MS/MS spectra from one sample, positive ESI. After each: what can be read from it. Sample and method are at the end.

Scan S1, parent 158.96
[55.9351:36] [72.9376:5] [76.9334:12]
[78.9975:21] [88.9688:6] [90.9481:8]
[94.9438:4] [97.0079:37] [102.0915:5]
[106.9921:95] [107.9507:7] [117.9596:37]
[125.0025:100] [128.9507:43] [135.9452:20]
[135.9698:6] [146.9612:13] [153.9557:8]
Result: Reads as calcium adduct ion (CaC4H2NO2Na+). Confidence 0.69. Elutes at 282 s.

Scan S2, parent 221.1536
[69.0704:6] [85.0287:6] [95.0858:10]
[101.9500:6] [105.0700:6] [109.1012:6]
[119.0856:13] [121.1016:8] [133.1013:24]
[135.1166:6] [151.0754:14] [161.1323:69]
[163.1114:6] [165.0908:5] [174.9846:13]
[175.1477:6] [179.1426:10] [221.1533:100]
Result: Low-mass fragments fit 161.1323 C12H17+, 135.1166 C10H15+, 133.1013 C10H13+, 119.0856 C9H11+, 109.1012 C8H13+, 105.0700 C8H9+, 95.0858 C7H11+, 85.0287 C4H5O2+, 69.0704 C5H9+. Elutes at 282 s.

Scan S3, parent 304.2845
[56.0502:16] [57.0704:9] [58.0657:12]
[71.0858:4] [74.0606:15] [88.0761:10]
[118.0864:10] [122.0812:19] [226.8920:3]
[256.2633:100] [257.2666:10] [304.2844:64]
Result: Low-mass fragments fit 122.0812 C4H12NO3+, 118.0864 C5H12NO2+, 88.0761 C4H10NO+, 74.0606 C3H8NO+, 58.0657 C3H8N+, 57.0704 C4H9+. Elutes at 283 s.

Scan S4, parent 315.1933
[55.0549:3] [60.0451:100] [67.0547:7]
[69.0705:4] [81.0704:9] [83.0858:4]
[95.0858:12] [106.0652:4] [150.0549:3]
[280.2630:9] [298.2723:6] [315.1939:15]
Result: Low-mass fragments fit 95.0858 C7H11+, 81.0704 C6H9+, 67.0547 C5H7+, 60.0451 C2H6NO+. Elutes at 283 s.

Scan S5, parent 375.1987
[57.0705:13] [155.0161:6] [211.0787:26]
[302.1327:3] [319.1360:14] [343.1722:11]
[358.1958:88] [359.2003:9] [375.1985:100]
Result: Low-mass fragments fit 57.0705 C4H9+. Elutes at 284 s.

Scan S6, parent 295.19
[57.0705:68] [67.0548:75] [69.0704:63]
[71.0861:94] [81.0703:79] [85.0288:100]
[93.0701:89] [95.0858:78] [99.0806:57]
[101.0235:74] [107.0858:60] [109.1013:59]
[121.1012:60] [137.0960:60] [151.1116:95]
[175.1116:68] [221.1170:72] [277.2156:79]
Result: Low-mass fragments fit 151.1116 C10H15O+, 137.0960 C9H13O+, 109.1013 C8H13+, 107.0858 C8H11+, 101.0235 C4H5O3+, 99.0806 C6H11O+, 95.0858 C7H11+, 93.0701 C7H9+, 85.0288 C4H5O2+, 81.0703 C6H9+, 71.0861 C5H11+, 69.0704 C5H9+, 67.0548 C5H7+, 57.0705 C4H9+. Elutes at 286 s.

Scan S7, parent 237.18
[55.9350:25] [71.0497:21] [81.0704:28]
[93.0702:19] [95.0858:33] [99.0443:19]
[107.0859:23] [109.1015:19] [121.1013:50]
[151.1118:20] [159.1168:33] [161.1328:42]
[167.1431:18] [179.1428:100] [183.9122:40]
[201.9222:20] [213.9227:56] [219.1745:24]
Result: Unassigned. Elutes at 287 s.

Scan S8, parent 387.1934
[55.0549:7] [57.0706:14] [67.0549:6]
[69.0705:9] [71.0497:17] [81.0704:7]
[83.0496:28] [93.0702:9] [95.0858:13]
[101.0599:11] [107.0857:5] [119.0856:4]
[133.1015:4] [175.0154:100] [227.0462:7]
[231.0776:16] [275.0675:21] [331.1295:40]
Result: Low-mass fragments fit 107.0857 C8H11+, 101.0599 C5H9O2+, 95.0858 C7H11+, 93.0702 C7H9+, 83.0496 C5H7O+, 81.0704 C6H9+, 71.0497 C4H7O+, 69.0705 C5H9+, 67.0549 C5H7+. Elutes at 289 s.

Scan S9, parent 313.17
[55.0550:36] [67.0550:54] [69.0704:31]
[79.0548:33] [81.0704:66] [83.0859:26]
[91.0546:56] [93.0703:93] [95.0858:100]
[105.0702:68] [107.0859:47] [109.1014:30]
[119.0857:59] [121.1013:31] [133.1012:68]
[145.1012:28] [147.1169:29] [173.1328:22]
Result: Low-mass fragments fit 173.1328 C13H17+, 147.1169 C11H15+, 145.1012 C11H13+, 133.1012 C10H13+, 119.0857 C9H11+, 109.1014 C8H13+, 107.0859 C8H11+, 105.0702 C8H9+, 95.0858 C7H11+, 93.0703 C7H9+, 91.0546 C7H7+, 83.0859 C6H11+, 81.0704 C6H9+, 79.0548 C6H7+, 69.0704 C5H9+. Often a marker: 91.0546 (benzyl or tropylium); isomers are possible. Elutes at 289 s.

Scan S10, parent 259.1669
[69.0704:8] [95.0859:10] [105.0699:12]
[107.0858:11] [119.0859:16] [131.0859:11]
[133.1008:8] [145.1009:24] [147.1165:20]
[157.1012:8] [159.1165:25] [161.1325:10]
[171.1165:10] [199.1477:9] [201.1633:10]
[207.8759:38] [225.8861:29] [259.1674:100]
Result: Low-mass fragments fit 161.1325 C12H17+, 119.0859 C9H11+, 107.0858 C8H11+, 105.0699 C8H9+, 95.0859 C7H11+, 69.0704 C5H9+. Elutes at 289 s.

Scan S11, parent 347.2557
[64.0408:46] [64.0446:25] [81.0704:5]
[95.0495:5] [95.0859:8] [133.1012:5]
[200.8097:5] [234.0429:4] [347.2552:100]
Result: Low-mass fragments fit 133.1012 C10H13+, 95.0859 C7H11+, 95.0495 C6H7O+, 81.0704 C6H9+. Elutes at 290 s.

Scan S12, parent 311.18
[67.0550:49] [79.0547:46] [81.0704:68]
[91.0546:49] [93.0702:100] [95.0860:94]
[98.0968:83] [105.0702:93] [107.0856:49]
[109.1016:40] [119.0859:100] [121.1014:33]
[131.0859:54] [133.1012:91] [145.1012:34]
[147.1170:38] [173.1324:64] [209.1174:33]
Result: Low-mass fragments fit 173.1324 C13H17+, 147.1170 C11H15+, 145.1012 C11H13+, 133.1012 C10H13+, 131.0859 C10H11+, 119.0859 C9H11+, 109.1016 C8H13+, 107.0856 C8H11+, 105.0702 C8H9+, 98.0968 C6H12N+, 95.0860 C7H11+, 93.0702 C7H9+, 91.0546 C7H7+, 81.0704 C6H9+, 79.0547 C6H7+. Often a marker: 91.0546 (benzyl or tropylium); isomers are possible. Elutes at 290 s.

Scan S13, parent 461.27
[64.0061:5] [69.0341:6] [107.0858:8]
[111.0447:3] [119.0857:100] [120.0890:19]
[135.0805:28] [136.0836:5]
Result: Low-mass fragments fit 135.0805 C9H11O+, 119.0857 C9H11+, 107.0858 C8H11+, 69.0341 C4H5O+. Elutes at 291 s.

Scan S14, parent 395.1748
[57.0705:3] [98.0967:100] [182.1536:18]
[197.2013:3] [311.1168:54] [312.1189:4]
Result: Low-mass fragments fit 98.0967 C6H12N+. Elutes at 292 s.

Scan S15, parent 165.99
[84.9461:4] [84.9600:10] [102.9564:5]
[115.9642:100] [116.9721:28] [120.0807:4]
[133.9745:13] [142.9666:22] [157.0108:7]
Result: Likely inorganic or metal-containing ion. Confidence 0.80. Elutes at 294 s.

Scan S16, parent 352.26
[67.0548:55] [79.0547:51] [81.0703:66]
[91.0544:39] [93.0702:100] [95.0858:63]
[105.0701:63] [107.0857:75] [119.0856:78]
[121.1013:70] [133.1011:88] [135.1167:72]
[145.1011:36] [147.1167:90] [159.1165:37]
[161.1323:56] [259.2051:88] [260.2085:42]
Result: Low-mass fragments fit 161.1323 C12H17+, 147.1167 C11H15+, 145.1011 C11H13+, 135.1167 C10H15+, 133.1011 C10H13+, 119.0856 C9H11+, 107.0857 C8H11+, 105.0701 C8H9+, 95.0858 C7H11+, 93.0702 C7H9+, 91.0544 C7H7+, 81.0703 C6H9+, 79.0547 C6H7+, 67.0548 C5H7+. Often a marker: 91.0544 (benzyl or tropylium); isomers are possible. Elutes at 294 s.

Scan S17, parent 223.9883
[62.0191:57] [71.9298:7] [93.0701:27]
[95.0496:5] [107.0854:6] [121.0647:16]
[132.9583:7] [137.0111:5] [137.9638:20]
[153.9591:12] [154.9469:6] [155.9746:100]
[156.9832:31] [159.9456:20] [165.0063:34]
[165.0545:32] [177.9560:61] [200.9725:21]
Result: Likely inorganic or metal-containing ion. Confidence 0.80. Elutes at 294 s.

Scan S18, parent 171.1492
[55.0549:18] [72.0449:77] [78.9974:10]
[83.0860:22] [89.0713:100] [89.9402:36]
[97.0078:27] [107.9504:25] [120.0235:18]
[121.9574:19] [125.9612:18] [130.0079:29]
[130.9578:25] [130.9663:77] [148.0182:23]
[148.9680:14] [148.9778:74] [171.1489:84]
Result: Low-mass fragments fit 89.0713 C3H9N2O+, 83.0860 C6H11+, 72.0449 C3H6NO+. Elutes at 294 s.

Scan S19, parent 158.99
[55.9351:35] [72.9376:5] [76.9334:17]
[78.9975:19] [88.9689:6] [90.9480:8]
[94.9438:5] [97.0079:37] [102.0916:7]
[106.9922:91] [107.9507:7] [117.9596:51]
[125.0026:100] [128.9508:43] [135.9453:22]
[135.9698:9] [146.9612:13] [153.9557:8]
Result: Likely inorganic or metal-containing ion. Confidence 0.80. Elutes at 295 s.

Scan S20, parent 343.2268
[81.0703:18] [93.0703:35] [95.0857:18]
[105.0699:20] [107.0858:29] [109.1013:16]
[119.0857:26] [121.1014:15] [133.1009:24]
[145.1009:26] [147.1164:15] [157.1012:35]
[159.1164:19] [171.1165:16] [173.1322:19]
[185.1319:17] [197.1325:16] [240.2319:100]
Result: Low-mass fragments fit 157.1012 C12H13+, 145.1009 C11H13+, 133.1009 C10H13+, 119.0857 C9H11+, 109.1013 C8H13+, 107.0858 C8H11+, 105.0699 C8H9+, 95.0857 C7H11+, 93.0703 C7H9+, 81.0703 C6H9+. Elutes at 295 s.

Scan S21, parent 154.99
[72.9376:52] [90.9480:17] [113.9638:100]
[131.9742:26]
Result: Likely inorganic or metal-containing ion. Confidence 0.80. Elutes at 295 s.

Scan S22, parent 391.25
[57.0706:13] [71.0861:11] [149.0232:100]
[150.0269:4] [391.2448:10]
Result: Low-mass fragments fit 149.0232 C8H5O3+, 71.0861 C5H11+. Often a marker: 149.0232 (phthalate); isomers are possible. Elutes at 297 s.

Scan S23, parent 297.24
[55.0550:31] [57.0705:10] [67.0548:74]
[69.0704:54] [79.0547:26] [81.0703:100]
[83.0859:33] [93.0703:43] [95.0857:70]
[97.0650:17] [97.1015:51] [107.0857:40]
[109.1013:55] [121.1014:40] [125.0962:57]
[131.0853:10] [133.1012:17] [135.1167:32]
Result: Low-mass fragments fit 97.1015 C7H13+, 97.0650 C6H9O+, 95.0857 C7H11+, 93.0703 C7H9+, 83.0859 C6H11+, 81.0703 C6H9+, 79.0547 C6H7+, 69.0704 C5H9+, 67.0548 C5H7+, 57.0705 C4H9+. Elutes at 298 s.

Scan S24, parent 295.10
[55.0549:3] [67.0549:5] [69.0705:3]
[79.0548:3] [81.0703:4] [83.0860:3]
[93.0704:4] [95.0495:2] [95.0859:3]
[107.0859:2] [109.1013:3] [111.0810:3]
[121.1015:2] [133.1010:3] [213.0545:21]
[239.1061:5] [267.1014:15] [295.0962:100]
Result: Low-mass fragments fit 133.1010 C10H13+, 111.0810 C7H11O+, 109.1013 C8H13+, 107.0859 C8H11+, 95.0859 C7H11+, 95.0495 C6H7O+, 93.0704 C7H9+, 83.0860 C6H11+, 81.0703 C6H9+, 79.0548 C6H7+, 69.0705 C5H9+, 67.0549 C5H7+, 55.0549 C4H7+. Elutes at 301 s.

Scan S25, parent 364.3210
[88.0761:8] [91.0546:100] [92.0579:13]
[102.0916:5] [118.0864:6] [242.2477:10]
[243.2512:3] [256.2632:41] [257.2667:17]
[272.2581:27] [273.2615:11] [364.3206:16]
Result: Low-mass fragments fit 118.0864 C5H12NO2+, 102.0916 C5H12NO+, 91.0546 C7H7+, 88.0761 C4H10NO+. Often a marker: 91.0546 (benzyl or tropylium); isomers are possible. Elutes at 302 s.

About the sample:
Source: Euphorbiaceae
Acquired on: Q-Exactive Plus
Preparation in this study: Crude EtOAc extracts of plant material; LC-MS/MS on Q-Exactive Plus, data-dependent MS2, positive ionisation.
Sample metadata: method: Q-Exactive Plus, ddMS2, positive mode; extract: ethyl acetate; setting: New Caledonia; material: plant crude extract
Data set: New Caledonian Euphorbiaceae part2
